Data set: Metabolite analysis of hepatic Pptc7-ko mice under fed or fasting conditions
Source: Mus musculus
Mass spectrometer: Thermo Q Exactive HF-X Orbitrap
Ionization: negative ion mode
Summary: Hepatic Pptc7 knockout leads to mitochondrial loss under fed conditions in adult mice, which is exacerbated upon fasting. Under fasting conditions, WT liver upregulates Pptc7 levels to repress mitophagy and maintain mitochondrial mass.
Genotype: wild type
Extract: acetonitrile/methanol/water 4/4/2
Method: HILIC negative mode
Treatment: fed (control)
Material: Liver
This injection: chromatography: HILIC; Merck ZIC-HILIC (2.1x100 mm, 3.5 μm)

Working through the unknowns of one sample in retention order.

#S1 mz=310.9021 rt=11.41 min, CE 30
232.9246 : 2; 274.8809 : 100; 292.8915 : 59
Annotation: Reads as inorganic or metal-containing ion. A better scan would help confirm this.

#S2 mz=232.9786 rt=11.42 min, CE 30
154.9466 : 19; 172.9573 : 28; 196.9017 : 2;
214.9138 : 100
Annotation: Reads as inorganic or metal-containing ion. The spectrum may be mixed.

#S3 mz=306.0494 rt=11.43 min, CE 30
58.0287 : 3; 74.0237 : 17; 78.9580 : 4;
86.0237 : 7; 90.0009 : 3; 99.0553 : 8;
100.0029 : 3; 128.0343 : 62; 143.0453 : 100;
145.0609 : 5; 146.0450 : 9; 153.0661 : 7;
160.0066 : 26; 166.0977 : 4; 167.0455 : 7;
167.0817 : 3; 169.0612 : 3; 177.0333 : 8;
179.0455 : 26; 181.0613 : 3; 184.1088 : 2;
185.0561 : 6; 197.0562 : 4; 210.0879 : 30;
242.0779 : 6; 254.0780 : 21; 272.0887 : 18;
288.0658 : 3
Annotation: Tentatively 2'-deoxycytidine 5'-monophosphate, Nc1ccn(C2CC(O)C(COP(=O)(O)O)O2)c(=O)n1 (C9H14N3O7P, [M-H]-). Class: Pyrimidine nucleotides.
Chance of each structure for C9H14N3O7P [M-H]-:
- 65% 2'-deoxycytidine 5'-monophosphate, Nc1ccn(C2CC(O)C(COP(=O)(O)O)O2)c(=O)n1
- 4% Nc1ccn(C2CC(O)(P(=O)(O)O)C(CO)O2)c(=O)n1
- 3% Nc1nc(=O)ccn1C1CC(O)C(COP(=O)(O)O)O1
- 3% 2'-Deoxycytidine-3'-monophosphate, Nc1ccn(C2CC(OP(=O)(O)O)C(CO)O2)c(=O)n1
- 3% Nc1ccn(C2CC(O)C(C(O)P(=O)(O)O)O2)c(=O)n1
- 22% other
Peak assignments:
- 210.0879 C9H12N3O3- loss of HO4P
- 197.0562 C8H9N2O4- loss of CH4NO3P
- 185.0561 C7H9N2O4- loss of C2H4NO3P
- 179.0455 C8H7N2O3- loss of CH6NO4P
- 167.0455 C7H7N2O3- loss of C2H6NO4P
- 153.0661 C7H9N2O2- loss of C2H4NO5P
- 146.0450 C5H8NO4- loss of C4H5N2O3P
- 145.0609 C5H9N2O3- loss of C4H4NO4P
- 143.0453 C5H7N2O3- loss of C4H6NO4P
- 128.0343 C5H6NO3- loss of C4H7N2O4P
- 99.0553 C4H7N2O-
- 86.0237 C3H4NO2-
- 78.9580 O3P-
- 74.0237 C2H4NO2-

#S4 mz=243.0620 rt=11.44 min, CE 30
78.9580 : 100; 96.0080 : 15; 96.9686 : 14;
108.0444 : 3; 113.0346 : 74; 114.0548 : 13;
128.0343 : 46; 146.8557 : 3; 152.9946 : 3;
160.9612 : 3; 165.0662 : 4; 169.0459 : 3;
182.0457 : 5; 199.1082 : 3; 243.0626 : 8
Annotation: Ion C9H11N2O6-, likely [M-H]- of C9H12N2O6; structure open.
Chance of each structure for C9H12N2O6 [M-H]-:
- 12% NC1CC(=O)N(C(CCC(=O)O)C(=O)O)C1=O (in silico)
- 5% NC(=O)C=CC(=O)NC(CCC(=O)O)C(=O)O (in silico)
- 83% other
Peak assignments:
- 243.0626 precursor
- 182.0457 C8H8NO4- loss of CH3NO2
- 128.0343 C5H6NO3- loss of C4H5NO3
- 114.0548 C5H8NO2- loss of C4H3NO4
- 113.0346 C4H5N2O2- loss of C5H6O4
- 96.0080 C4H2NO2- loss of C5H9NO4

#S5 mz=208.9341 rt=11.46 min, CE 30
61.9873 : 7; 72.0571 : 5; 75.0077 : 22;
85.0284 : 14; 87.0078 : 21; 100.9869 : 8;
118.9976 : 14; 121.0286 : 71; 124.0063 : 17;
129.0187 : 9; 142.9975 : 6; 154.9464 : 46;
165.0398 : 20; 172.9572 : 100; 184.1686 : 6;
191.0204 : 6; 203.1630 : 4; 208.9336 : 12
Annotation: Neutral losses: HCl to 172.9572.

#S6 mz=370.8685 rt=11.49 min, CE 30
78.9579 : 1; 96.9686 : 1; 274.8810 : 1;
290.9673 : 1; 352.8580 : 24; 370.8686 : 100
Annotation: Reads as inorganic or metal-containing ion. A better scan would help confirm this.

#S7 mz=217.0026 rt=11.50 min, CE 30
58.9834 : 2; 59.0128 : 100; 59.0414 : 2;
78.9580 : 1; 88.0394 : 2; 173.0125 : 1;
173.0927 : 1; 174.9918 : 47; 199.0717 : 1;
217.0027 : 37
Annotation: Neutral losses: C2H2O to 174.9918. Candidate ion formulas, none certain: C4H11O6P2-, score 0.34; C5H5N4O4S-, score 0.09.

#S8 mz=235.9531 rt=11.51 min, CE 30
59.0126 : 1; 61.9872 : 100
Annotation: Reads as inorganic or metal-containing ion. A better scan would help confirm this.

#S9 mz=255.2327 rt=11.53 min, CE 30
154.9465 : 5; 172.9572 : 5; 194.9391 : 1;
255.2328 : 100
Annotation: Tentative composition C16H31O2-.

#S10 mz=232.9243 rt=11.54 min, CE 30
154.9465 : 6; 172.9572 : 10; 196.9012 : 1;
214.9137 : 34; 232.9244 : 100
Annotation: Reads as inorganic or metal-containing ion.

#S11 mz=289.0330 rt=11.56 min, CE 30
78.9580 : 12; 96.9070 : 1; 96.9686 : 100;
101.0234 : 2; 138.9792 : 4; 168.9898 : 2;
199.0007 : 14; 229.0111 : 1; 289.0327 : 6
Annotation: Tentatively Sedoheptulose 7-phosphate, O=C(CO)C(O)C(O)C(O)C(O)COP(=O)(O)O (C7H15O10P, [M-H]-). Class: Organooxygen compounds.
Chance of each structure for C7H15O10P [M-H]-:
- 55% Sedoheptulose 7-phosphate, O=C(CO)C(O)C(O)C(O)C(O)COP(=O)(O)O
- 5% O=P(O)(O)OCC1OC(O)(CO)C(O)C(O)C1O
- 40% other
Peak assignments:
- 289.0327 precursor
- 199.0007 C4H8O7P- loss of C3H6O3
- 138.9792 C2H4O5P- loss of C5H10O5
- 96.9686 H2O4P- loss of C7H12O6
- 78.9580 O3P-

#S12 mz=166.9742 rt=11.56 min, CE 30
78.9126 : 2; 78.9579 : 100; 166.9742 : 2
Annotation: Tentative composition C3H4O6P-. Another ion of the same compound would help confirm this.
Peak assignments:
- 166.9742 precursor
- 78.9579 O3P- loss of C3H4O3

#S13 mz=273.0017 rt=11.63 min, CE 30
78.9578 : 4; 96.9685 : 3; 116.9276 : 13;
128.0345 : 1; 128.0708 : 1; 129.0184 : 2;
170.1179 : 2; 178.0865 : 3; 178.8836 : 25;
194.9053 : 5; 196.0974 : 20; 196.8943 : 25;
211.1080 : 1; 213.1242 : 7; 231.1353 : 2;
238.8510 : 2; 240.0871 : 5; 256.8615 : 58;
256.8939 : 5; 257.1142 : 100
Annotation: Ion formula C6H10O10P-; adduct and structure open. A better scan would help confirm this. Some main peaks are unassigned, so the spectrum may be mixed.

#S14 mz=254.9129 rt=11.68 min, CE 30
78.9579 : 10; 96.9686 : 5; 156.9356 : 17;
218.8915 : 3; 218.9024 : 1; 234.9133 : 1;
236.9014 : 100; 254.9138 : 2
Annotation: Reads as inorganic or metal-containing ion.

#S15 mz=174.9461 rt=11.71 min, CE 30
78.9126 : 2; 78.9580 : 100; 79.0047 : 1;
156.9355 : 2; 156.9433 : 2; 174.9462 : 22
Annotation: Reads as inorganic or metal-containing ion.
